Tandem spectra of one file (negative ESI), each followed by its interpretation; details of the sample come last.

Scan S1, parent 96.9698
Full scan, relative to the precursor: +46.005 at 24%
78.9593 | 100 (CClO2- (H2O lost)); 96.9698 | 23 (CH2ClO3- (precursor)); 76.9705 | 7; 79.9575 | 6
ID: Tentative composition CH2ClO3-. This scan alone may not settle the call. (p = 0.85). Retention time: 15.5 min. Energy setting: 77.
Possible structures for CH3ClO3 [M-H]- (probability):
  chloromethanetriol, OC(O)(O)Cl (0.19)
  something else (0.81)

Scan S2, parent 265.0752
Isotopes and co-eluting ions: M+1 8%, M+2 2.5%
59.0141 | 100 (C2H3O2-); 96.9606 | 27 (HO4S-); 116.0666 | 26; 75.9816 | 24; 58.0005 | 23; 196.2077 | 22
ID: The ion is C10H17O6S-. This scan alone may not settle the call. (p = 0.91). Retention time: 15.6 min. Energy setting: 77.

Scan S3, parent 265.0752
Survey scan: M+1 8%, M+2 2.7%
59.0141 | 100 (C2H3O2-); 96.9606 | 32 (HO4S-); 115.1666 | 22; 54.8107 | 20
ID: The ion is C10H17O6S-. This scan alone may not settle the call. (p = 0.93). Retention time: 15.5 min. Energy setting: 77.

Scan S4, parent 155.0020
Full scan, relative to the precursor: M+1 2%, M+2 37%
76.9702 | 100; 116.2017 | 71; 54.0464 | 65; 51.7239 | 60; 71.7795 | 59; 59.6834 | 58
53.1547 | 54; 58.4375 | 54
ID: The ion is C3H7O5S-. This scan alone may not settle the call. Retention time: 15.5 min. Energy setting: 77.

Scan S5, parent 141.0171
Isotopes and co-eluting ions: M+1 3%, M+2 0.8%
59.0140 | 100 (C2H3O2- (C2H3NaO2 lost))
ID: Tentative composition C4H6NaO4-. Another ion of the same compound would help confirm this. (p = 0.82). Retention time: 15.5 min. Energy setting: 77.

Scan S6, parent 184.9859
78.9594 | 100 (O3P-); 96.9696 | 66 (H2O4P- (C3H4O3 lost)); 95.2325 | 15; 132.6929 | 15; 141.6940 | 14; 53.8590 | 14
46.6757 | 14
ID: Tentatively 3-phosphoglyceric acid, O=C(O)C(O)COP(=O)(O)O (C3H7O7P, [M-H]-). (p = 0.59). Retention time: 15.6 min. Energy setting: 77.
Possible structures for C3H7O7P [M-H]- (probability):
  3-phosphoglyceric acid, O=C(O)C(O)COP(=O)(O)O (0.59)
  2-phosphoglyceric acid, O=C(O)C(CO)OP(=O)(O)O (0.22)
  phosphono 2,3-dihydroxypropanoate, O=C(OP(=O)(O)O)C(O)CO (0.03)
  something else (0.16)

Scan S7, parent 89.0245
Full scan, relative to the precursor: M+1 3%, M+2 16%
89.0246 | 100 (C3H5O3- (precursor)); 43.0191 | 40 (C2H3O- (CH2O2 lost)); 54.1546 | 7; 42.2697 | 6; 50.1823 | 6; 44.2081 | 6
ID: The ion is C3H5O3-. This scan alone may not settle the call. (p = 0.98). Retention time: 15.5 min. Energy setting: 77.

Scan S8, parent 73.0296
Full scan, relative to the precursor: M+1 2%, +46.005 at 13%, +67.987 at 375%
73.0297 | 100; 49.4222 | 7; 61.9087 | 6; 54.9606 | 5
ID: Tentative composition C3H5O2-. This scan alone may not settle the call. Retention time: 15.5 min. Energy setting: 77.

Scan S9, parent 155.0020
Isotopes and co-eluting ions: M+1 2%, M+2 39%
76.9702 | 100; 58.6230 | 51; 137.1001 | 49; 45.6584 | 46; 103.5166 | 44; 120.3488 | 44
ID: The ion is C3H7O5S-. This scan alone may not settle the call. Retention time: 15.5 min. Energy setting: 77.

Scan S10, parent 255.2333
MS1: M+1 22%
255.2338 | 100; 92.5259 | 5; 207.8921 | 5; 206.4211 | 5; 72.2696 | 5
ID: The ion is C16H31O2-. This scan alone may not settle the call. Retention time: 15.5 min. Energy setting: 77.

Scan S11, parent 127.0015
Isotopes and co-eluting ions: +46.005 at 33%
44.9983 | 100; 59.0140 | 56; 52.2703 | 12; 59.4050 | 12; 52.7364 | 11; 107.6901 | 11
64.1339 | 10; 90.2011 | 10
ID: Likely salt cluster ion: C3H4O4Na-. (p = 0.97). Retention time: 15.5 min. Energy setting: 77.

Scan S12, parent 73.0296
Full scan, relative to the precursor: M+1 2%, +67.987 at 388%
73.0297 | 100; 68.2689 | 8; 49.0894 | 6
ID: The ion is C3H5O2-. This scan alone may not settle the call. Retention time: 15.6 min. Energy setting: 77.

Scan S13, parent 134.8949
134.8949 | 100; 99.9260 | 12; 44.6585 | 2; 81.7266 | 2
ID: Likely inorganic or metal-containing ion. This scan alone may not settle the call. (p = 0.78) The spectrum may be mixed. Retention time: 15.5 min. Energy setting: 77.

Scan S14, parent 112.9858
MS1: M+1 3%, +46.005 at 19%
68.9960 | 100 (CF3- (CO2 lost)); 91.3868 | 13; 87.7069 | 12; 59.4305 | 11; 92.3189 | 11; 74.9806 | 11
102.9351 | 10
ID: Tentatively Trifluoroacetic acid, O=C(O)C(F)(F)F (C2HF3O2, [M-H]-). Class: Carboxylic acids and derivatives. (p = 0.60). Retention time: 15.5 min. Energy setting: 77.
Possible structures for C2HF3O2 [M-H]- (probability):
  Trifluoroacetic acid, O=C(O)C(F)(F)F (0.60)
  2,2-difluoro-2-hydroxyacetyl fluoride, O=C(F)C(O)(F)F (0.08)
  3,3,4-trifluorodioxetane, FC1OOC1(F)F (0.04)
  something else (0.28)

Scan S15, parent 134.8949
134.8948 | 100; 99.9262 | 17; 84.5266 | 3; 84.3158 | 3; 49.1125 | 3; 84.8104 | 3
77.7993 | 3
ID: Likely inorganic or metal-containing ion. This scan alone may not settle the call. (p = 0.77) The spectrum may be mixed. Retention time: 15.5 min. Energy setting: 77.

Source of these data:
Instrument: Thermo Orbitrap Exploris 240
Run type: pooled QC
Sample: material: Bacterial cells
Study: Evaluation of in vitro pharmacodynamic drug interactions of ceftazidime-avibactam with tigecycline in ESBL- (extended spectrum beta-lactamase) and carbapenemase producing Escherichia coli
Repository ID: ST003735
